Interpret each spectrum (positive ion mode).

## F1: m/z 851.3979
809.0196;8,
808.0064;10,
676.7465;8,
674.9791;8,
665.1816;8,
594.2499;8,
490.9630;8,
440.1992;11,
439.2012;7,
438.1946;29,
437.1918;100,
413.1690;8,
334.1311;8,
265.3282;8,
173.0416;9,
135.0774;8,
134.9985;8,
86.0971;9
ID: Ion formula probably C48H60NaO12+. This scan alone may not settle the call. Confidence 0.72. RT = 5.8 min.
Assigned peaks: 439.2012 C31H28NaO+; 173.0416 C5H10NaO5+; 135.0774 C7H12NaO+

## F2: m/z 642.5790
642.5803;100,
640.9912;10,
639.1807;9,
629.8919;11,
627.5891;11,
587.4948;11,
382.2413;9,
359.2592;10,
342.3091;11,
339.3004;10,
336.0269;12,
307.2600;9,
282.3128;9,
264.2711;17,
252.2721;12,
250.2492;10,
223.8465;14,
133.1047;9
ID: Ion formula probably C40H77NNaO3+. This ion alone may not settle the call. RT = 11.8 min

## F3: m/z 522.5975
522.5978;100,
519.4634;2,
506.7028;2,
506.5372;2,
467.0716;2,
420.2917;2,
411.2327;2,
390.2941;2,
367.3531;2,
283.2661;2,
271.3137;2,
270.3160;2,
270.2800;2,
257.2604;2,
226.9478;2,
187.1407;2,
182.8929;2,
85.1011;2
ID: Ion formula probably C36H76N+. RT = 12.1 min

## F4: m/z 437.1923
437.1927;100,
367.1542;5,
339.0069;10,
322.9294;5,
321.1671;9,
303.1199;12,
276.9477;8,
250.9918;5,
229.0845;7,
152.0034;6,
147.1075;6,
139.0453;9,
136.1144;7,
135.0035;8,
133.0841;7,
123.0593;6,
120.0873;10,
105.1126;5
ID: Ion formula probably C24H30NaO6+. This scan alone may not settle the call. RT = 5.8 min

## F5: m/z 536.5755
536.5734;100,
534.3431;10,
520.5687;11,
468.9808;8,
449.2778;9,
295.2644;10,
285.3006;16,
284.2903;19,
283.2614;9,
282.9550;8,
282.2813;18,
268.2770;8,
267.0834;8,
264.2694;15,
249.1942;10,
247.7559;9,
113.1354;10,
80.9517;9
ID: Ion formula probably C36H74NO+. RT = 10.6 min

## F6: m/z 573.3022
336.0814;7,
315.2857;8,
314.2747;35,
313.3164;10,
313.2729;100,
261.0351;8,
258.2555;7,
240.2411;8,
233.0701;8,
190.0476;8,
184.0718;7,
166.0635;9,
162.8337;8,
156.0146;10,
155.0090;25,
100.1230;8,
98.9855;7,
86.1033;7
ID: Likely the lipid LPI 16:0 (C25H49O12P, [M+H]+). Confidence 0.74. RT = 6.6 min.
Assigned peaks: 313.2729 C19H37O3+

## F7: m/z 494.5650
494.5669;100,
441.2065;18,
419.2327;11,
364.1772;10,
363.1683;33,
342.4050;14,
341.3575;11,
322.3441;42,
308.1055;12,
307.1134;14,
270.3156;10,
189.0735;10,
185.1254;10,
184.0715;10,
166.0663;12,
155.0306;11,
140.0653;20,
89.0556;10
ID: Ion formula probably C34H72N+. Much of the strong signal is not assigned to this ion. RT = 8.6 min

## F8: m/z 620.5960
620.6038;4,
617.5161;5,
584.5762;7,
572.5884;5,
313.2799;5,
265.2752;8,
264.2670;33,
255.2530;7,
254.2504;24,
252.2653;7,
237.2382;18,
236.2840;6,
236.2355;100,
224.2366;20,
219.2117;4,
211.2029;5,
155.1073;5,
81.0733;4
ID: Ion C40H78NO3+, likely [M+H]+ of C40H77NO3; structure open. Class: Sphingolipids. Confidence 0.86. RT = 11.8 min.
Assigned peaks: 620.6038 precursor; 584.5762 C40H74NO+ (2 H2O lost); 264.2670 C18H34N+; 236.2355 C16H30N+; 224.2366 C15H30N+; 219.2117 C16H27+; 155.1073 C9H15O2+

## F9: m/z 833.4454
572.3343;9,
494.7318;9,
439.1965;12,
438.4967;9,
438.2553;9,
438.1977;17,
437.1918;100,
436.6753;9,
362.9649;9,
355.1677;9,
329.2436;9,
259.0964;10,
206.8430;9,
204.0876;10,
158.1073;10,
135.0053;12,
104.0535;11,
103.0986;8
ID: Fragments with one fitting formula: 103.0986 C3H11N4+. No confident formula. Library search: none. RT = 5.8 min

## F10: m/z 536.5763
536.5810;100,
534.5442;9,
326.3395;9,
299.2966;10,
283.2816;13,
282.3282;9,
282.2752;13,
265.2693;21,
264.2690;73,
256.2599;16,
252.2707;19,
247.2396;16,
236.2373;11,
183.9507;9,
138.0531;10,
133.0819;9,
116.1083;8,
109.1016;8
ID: Fragments with one fitting formula: 109.1016 C8H13+. Candidate ion formulas, none certain: C36H74NO+ (score 0.24, explains 33%). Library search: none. RT = 10.1 min

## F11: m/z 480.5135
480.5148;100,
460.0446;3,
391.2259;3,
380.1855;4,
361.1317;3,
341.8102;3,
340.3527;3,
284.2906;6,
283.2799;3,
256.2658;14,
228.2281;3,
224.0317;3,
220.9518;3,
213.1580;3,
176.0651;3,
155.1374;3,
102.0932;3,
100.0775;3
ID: Ion formula probably C32H66NO+. RT = 11.7 min

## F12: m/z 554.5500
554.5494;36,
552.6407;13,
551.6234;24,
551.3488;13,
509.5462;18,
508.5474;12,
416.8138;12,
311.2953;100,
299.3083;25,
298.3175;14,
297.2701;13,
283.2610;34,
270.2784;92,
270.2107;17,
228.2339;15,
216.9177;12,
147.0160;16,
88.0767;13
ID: A weak lead: Cer 35:0;O2, C35H71NO3, [M+H]+. RT = 12.3 min

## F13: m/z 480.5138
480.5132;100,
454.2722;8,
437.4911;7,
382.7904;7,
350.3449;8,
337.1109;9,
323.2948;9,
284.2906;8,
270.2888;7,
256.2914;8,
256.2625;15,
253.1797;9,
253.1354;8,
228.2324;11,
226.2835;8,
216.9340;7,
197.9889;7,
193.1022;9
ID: Ion formula probably C32H66NO+. RT = 12.3 min

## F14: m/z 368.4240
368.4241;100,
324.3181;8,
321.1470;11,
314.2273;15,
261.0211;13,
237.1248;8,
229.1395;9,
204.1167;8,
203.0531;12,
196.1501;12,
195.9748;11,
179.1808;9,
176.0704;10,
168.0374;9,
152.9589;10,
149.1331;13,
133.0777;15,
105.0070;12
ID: Ion formula probably C25H54N+. This scan alone may not settle the call. RT = 11.1 min

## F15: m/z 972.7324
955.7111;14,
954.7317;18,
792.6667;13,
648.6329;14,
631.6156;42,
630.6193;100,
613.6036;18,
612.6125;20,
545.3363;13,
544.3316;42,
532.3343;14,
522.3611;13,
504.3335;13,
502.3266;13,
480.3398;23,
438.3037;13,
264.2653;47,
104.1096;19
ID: Likely the lipid Hex2Cer 42:2;O2 (C54H101NO13, [M+H]+). Confidence 0.88. RT = 6.9 min.
Assigned peaks: 955.7111 C54H99O13+ (NH3 lost); 792.6667 C48H90NO7+; 648.6329 C42H82NO3+; 630.6193 C42H80NO2+; 544.3316 C24H50NO12+; 504.3335 C29H46NO6+; 502.3266 C30H46O6+•; 480.3398 C35H44O+•; 438.3037 C21H44NO8+

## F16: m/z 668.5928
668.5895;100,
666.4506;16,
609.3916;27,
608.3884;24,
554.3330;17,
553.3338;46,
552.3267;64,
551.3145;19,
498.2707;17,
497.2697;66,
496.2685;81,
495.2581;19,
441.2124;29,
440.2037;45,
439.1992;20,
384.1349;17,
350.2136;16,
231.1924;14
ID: Ion formula probably C42H79NNaO3+. This ion alone may not settle the call. Much of the strong signal is not assigned to this ion. RT = 12.6 min

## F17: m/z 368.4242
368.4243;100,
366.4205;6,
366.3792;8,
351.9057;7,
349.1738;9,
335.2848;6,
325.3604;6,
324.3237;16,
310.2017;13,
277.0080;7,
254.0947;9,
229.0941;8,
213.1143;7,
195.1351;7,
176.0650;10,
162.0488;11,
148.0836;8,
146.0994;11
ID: Ion formula probably C25H54N+. This scan alone may not settle the call. RT = 10.9 min

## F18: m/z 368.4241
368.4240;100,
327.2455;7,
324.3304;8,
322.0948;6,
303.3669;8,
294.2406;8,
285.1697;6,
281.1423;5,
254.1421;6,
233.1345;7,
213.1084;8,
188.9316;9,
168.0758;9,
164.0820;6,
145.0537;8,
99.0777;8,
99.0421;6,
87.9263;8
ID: Ion formula probably C25H54N+. This scan alone may not settle the call. RT = 9.9 min

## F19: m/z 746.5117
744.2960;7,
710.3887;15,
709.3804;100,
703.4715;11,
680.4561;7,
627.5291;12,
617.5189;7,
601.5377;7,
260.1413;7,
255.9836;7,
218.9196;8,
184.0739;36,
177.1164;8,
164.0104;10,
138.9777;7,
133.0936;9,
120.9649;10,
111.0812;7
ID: Ion formula probably C43H73NO7P+. Much of the strong signal is not assigned to this ion. RT = 11.7 min

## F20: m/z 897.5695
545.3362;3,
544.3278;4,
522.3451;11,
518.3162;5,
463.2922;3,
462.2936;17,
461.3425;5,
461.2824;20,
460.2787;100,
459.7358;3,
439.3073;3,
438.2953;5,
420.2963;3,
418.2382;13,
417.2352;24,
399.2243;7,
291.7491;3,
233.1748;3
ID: A weak lead: LPE O-16:1, C21H44NO6P, [2M+Na]+. This ion alone may not settle the call. Confidence 0.59. RT = 6.8 min

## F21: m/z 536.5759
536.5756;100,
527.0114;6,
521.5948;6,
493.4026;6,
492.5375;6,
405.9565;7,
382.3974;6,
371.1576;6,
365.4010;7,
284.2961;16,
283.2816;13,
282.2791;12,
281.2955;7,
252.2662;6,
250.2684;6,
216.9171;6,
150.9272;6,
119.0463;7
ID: Ion formula probably C36H74NO+. RT = 10.6 min

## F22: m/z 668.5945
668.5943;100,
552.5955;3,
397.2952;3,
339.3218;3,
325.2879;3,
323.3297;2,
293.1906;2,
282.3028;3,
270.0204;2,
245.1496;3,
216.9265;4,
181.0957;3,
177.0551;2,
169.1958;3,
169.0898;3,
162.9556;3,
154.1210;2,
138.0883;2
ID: Ion formula probably C42H79NNaO3+. This ion alone may not settle the call. RT = 12.0 min

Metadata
Organism or sample type: Homo sapiens
Mass spectrometer: maXis
Preparation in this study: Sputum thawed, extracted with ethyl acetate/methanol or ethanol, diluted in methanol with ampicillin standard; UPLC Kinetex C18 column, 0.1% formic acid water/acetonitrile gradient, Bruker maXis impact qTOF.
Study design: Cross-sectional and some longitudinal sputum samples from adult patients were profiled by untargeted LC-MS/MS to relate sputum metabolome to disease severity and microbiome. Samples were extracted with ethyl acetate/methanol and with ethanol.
Material: sputum
Method: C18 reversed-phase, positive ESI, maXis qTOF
Project: Cross Sectional CF Sputum Samples
Keywords: cystic fibrosis, sputum
Accession: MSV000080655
